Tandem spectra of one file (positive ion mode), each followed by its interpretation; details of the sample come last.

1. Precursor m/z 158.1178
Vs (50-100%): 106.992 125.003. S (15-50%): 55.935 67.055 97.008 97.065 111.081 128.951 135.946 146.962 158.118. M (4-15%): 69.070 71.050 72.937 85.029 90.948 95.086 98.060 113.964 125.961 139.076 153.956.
Composition C8H16NO2+; not identified further. This scan alone may not settle the call. Much of the strong signal is not assigned to this ion. Elutes at 0.4 min.

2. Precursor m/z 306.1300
Vs (50-100%): 87.044 [C4H7O2+] 97.065 [C6H9O+] 121.065 [C8H9O+] 127.037 [C4H8NaO3+] 160.074 [C8H11NNaO+] 174.113 [C8H16NO3+] 202.084 [C10H13NNaO2+] 232.095 [C11H15NNaO3+] 306.131 [C14H21NNaO5+ (precursor)]. S (15-50%): 74.060 [C3H8NO+] 86.097 [C5H12N+] 102.055 [C4H8NO2+] 128.107 [C7H14NO+] 149.012 164.984 177.008 188.129 [C9H18NO3+] 232.965 250.975 260.960 275.160 278.969.
Best ion formula, uncertain: C14H21NNaO5+. This scan alone may not settle the call. Estimated probability 0.70. Elutes at 0.6 min.

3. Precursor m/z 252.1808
Vs (50-100%): 97.065 [C6H9O+]. S (15-50%): 104.107 121.065 [C8H9O+] 206.118. M (4-15%): 57.070 [C4H9+] 87.044 [C4H7O2+] 98.068 107.049 [C7H7O+] 120.081 136.075 146.081 163.076 166.087. W (0-4%): 70.065 81.070 95.049 103.039 132.081 139.050 188.107 202.107 234.113.
Composition C11H26NO5+; not identified further. This scan alone may not settle the call. Estimated probability 0.94. Elutes at 0.6 min.

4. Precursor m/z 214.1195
Vs (50-100%): 72.081 [C4H10N+] 116.071 [C5H10NO2+] 168.113 [C8H14N3O+] 214.119 [C9H16N3O3+ (precursor)]. S (15-50%): 185.103. M (4-15%): 70.065 [C4H8N+] 81.070 [C6H9+] 87.056 [C3H7N2O+] 95.049 [C6H7O+] 95.086 [C7H11+] 97.065 [C6H9O+] 99.044 [C5H7O2+] 107.086 [C8H11+] 109.065 [C7H9O+] 121.065 [C8H9O+] 125.097 [C8H13O+] 125.107 [C7H13N2+] 137.096 169.118 170.080 179.106 195.098.
C9H16N3O3+; most likely C9H15N3O3 as [M+H]+. No structure assigned. Class: Carboxylic acids and derivatives. Estimated probability 0.76. Elutes at 0.7 min.

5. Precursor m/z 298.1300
Vs (50-100%): 105.070 [C8H9+] 122.097 [C8H12N+]. S (15-50%): 87.044 [C4H7O2+] 234.113 [C13H16NO3+] 280.118 [C14H18NO5+]. M (4-15%): 81.070 [C6H9+] 95.086 [C7H11+] 106.073 109.101 [C8H13+] 120.081 [C8H10N+] 123.100 131.058 132.081 [C9H10N+] 166.086 [C9H12NO2+] 235.116 262.108 [C14H16NO4+] 281.123 298.131 [C14H20NO6+ (precursor)]. W (0-4%): 57.070 89.060 121.101 175.097.
Best ion formula, uncertain: C14H20NO6+. Estimated probability 0.55. Elutes at 0.8 min.

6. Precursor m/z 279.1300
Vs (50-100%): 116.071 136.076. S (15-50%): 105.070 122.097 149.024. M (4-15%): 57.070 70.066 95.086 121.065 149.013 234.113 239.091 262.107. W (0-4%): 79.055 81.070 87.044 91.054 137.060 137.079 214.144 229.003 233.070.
By mass alone: 122.097 C8H12N+, 116.071 C5H10NO2+, 105.070 C8H9+, 70.066 C4H8N+, 57.070 C4H9+. Elutes at 0.8 min.

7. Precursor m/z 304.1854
Vs (50-100%): 159.113 [C7H15N2O2+]. S (15-50%): 72.081 [C4H10N+] 187.108 [C8H15N2O3+]. M (4-15%): 60.045 [C2H6NO+] 87.056 [C3H7N2O+] 89.024 [C3H5O3+] 114.091 [C6H12NO+] 118.086 [C5H12NO2+] 160.117. W (0-4%): 86.097 102.091 145.086.
Tentatively Ser-Val-Val, CC(C)C(NC(=O)C(NC(=O)C(N)CO)C(C)C)C(=O)O or a related isomer (C13H25N3O5, [M+H]+). Class: Polypeptides. Estimated probability 0.66. Elutes at 1.0 min.
Chance of each structure for C13H25N3O5 [M+H]+: Ser-Val-Val, CC(C)C(NC(=O)C(NC(=O)C(N)CO)C(C)C)C(=O)O (0.66); not listed (0.34)

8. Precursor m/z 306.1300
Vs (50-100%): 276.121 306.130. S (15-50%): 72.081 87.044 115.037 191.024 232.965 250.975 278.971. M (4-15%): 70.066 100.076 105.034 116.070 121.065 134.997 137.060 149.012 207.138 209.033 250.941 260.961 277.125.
Neutral losses: CH2O to 276.121. By mass alone: 121.065 C8H9O+, 116.070 C5H10NO2+, 100.076 C5H10NO+, 87.044 C4H7O2+, 72.081 C4H10N+, 70.066 C4H8N+. Often a marker: 70.066 (proline immonium); isomers are possible. Elutes at 1.2 min.

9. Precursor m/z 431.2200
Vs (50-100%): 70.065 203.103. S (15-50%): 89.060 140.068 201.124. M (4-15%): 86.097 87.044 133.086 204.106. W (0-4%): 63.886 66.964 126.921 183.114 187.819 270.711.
By mass alone: 89.060 C4H9O2+, 86.097 C5H12N+, 70.065 C4H8N+. Often a marker: 89.060 (polyethylene glycol unit), 70.065 (proline immonium); isomers are possible. Elutes at 1.4 min.

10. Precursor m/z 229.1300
Vs (50-100%): 105.070. S (15-50%): 85.065 [C5H9O+] 116.071 [C5H10NO2+] 121.065 165.091 167.107 229.134. M (4-15%): 81.070 [C6H9+] 86.097 [C5H12N+] 95.086 [C7H11+] 106.073 107.086 109.065 [C7H9O+] 121.101 123.081 149.060 151.075 163.940 193.086 193.122 209.060 211.096.
Best ion formula, uncertain: C9H17N4O3+. The call may need more than this one scan. Estimated probability 0.58. Elutes at 1.4 min.
Chance of each structure for C9H16N4O3 [M+H]+: CC1NC(=NCCCC(N)C(=O)O)N=C1O (0.37); not listed (0.63)

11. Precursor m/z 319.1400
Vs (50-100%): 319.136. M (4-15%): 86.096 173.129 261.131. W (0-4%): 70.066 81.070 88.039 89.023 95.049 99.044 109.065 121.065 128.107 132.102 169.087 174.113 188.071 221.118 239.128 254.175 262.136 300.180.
By mass alone: 174.113 C8H16NO3+, 89.023 C3H5O3+, 88.039 C3H6NO2+, 86.096 C5H12N+, 81.070 C6H9+, 70.066 C4H8N+. Often a marker: 86.096 (leucine or isoleucine immonium); isomers are possible. Elutes at 1.6 min.

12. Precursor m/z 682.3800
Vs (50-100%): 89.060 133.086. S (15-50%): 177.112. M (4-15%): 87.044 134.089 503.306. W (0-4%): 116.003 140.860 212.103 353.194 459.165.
By mass alone: 89.060 C4H9O2+, 87.044 C4H7O2+. Often a marker: 89.060 (polyethylene glycol unit); isomers are possible. Elutes at 1.9 min.

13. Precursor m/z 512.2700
Vs (50-100%): 81.070 [C6H9+] 85.029 [C4H5O2+] 89.060 125.096 [C8H13O+] 126.022 [C2H8NO3S+] 133.086 209.133 [C16H17+] 333.222 [C24H29O+]. S (15-50%): 73.029 [C3H5O2+] 87.044 [C4H7O2+] 93.070 [C7H9+] 95.086 [C7H11+] 97.102 [C7H13+] 99.081 [C6H11O+] 107.086 [C8H11+] 109.101 [C8H13+] 119.086 [C9H11+] 121.101 [C9H13+] 133.101 [C10H13+] 189.112 [C9H17O4+] 227.127 415.233.
Composition C26H42NO7S+; not identified further. Class: Steroids and steroid derivatives. This scan alone may not settle the call. Estimated probability 0.90. Elutes at 2.7 min.

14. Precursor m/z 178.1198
Vs (50-100%): 178.123 [C11H16NO+ (precursor)]. S (15-50%): 58.066 [C3H8N+] 119.049 [C8H7O+]. M (4-15%): 73.029 91.054 [C7H7+]. W (0-4%): 59.073 89.060 95.086 105.034 [C7H5O+] 105.070 119.085 120.053 121.101 133.101 [C10H13+] 149.012.
C11H16NO+; most likely C11H15NO as [M+H]+. No structure assigned. Estimated probability 0.89. Elutes at 3.1 min.

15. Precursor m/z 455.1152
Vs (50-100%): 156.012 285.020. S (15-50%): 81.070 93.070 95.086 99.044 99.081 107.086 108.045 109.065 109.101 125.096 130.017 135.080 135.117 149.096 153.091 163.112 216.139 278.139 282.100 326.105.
Candidate ion formulas, none certain: C16H27N2O9S2+ 0.41. By mass alone: 135.117 C10H15+, 109.101 C8H13+, 107.086 C8H11+, 95.086 C7H11+, 93.070 C7H9+, 81.070 C6H9+. Elutes at 3.3 min.

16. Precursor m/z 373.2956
Vs (50-100%): 81.070 [C6H9+] 95.086 [C7H11+] 109.101 [C8H13+] 245.227 [C18H29+] 263.237 [C18H31O+] 355.285 [C21H39O4+]. S (15-50%): 67.055 [C5H7+] 69.070 [C5H9+] 83.086 [C6H11+] 93.070 [C7H9+] 97.101 [C7H13+] 107.086 [C8H11+] 121.101 [C9H13+] 123.117 [C9H15+] 133.101 [C10H13+] 135.117 [C10H15+] 147.117 [C11H15+] 149.133 [C11H17+] 161.133 [C12H17+] 163.148 [C12H19+] 175.148 [C13H19+] 337.274 [C21H37O3+].
A weak lead: MG 18:1;O, C21H40O5, [M+H]+. Estimated probability 0.67. Elutes at 3.4 min.

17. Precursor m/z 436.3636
Vs (50-100%): 245.226 263.239 355.285 [C21H39O4+]. S (15-50%): 67.055 [C5H7+] 81.070 [C6H9+] 95.086 [C7H11+] 105.070 [C8H9+] 107.086 [C8H11+] 109.101 [C8H13+] 121.101 [C9H13+] 123.117 [C9H15+] 161.133 [C12H17+] 249.146 337.274 [C21H37O3+] 356.289. M (4-15%): 69.070 [C5H9+] 83.086 [C6H11+] 97.101 [C7H13+] 125.096 [C8H13O+] 133.101 [C10H13+] 264.241 373.296 [C21H41O5+].
Best ion formula, uncertain: C23H50NO6+. This ion alone may not settle the call. Estimated probability 0.62. Elutes at 3.4 min.

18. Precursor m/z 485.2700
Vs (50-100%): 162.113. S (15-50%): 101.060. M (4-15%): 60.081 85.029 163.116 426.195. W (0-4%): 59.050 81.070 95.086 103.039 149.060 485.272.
By mass alone: 85.029 C4H5O2+, 60.081 C3H10N+. Elutes at 3.4 min.

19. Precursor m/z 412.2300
Vs (50-100%): 81.070 [C6H9+] 95.086 [C7H11+] 99.044 [C5H7O2+] 109.101 [C8H13+] 125.096 [C8H13O+] 198.965 242.955 327.048. S (15-50%): 69.070 [C5H9+] 83.086 [C6H11+] 85.029 [C4H5O2+] 89.060 [C4H9O2+] 93.070 [C7H9+] 107.085 [C8H11+] 119.085 [C9H11+] 121.101 [C9H13+] 123.080 [C8H11O+] 127.112 [C8H15O+] 133.101 [C10H13+] 205.123 [C13H17O2+] 223.133 [C13H19O3+] 377.232.
Best ion formula, uncertain: C19H35NNaO7+. This ion alone may not settle the call. Estimated probability 0.75. Elutes at 3.5 min.

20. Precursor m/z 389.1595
Vs (50-100%): 220.973 [C4H6NaO7S+]. S (15-50%): 85.029 [C4H5O2+] 149.060 [C9H9O2+] 202.962 [C4H4NaO6S+]. M (4-15%): 67.055 [C5H7+] 81.070 [C6H9+] 89.060 [C4H9O2+] 93.070 [C7H9+] 95.086 [C7H11+] 99.081 [C6H11O+] 105.034 [C7H5O+] 107.086 [C8H11+] 109.101 [C8H13+] 121.101 [C9H13+] 125.096 [C8H13O+] 133.086 [C6H13O3+] 155.107 [C9H15O2+] 173.117 [C9H17O3+] 221.976 305.066 [C10H18NaO7S+]. W (0-4%): 105.070 137.096.
C16H30NaO7S+; most likely C16H30O7S as [M+Na]+. No structure assigned. This ion alone may not settle the call. Estimated probability 0.80. Elutes at 3.5 min.

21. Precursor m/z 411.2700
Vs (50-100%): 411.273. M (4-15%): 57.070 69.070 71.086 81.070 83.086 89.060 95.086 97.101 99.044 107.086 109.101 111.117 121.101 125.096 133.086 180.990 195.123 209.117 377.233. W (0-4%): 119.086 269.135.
By mass alone: 121.101 C9H13+, 119.086 C9H11+, 111.117 C8H15+, 109.101 C8H13+, 107.086 C8H11+, 97.101 C7H13+, 95.086 C7H11+, 89.060 C4H9O2+, 83.086 C6H11+, 81.070 C6H9+, 71.086 C5H11+, 69.070 C5H9+, 57.070 C4H9+. Often a marker: 89.060 (polyethylene glycol unit); isomers are possible. Elutes at 3.7 min.

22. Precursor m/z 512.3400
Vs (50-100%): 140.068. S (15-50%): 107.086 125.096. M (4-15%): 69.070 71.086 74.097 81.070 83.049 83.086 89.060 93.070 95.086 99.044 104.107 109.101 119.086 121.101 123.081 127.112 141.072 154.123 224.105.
By mass alone: 127.112 C8H15O+, 121.101 C9H13+, 119.086 C9H11+, 109.101 C8H13+, 107.086 C8H11+, 104.107 C5H14NO+, 95.086 C7H11+, 93.070 C7H9+, 89.060 C4H9O2+, 83.086 C6H11+, 83.049 C5H7O+, 81.070 C6H9+, 74.097 C4H12N+, 71.086 C5H11+, 69.070 C5H9+. Elutes at 4.0 min.

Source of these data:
Organism: Homo sapiens
Instrument: Q Exactive
Extract: ethanol-water (9:1)
Time: day 6
Method: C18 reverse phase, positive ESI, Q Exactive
Material: feces
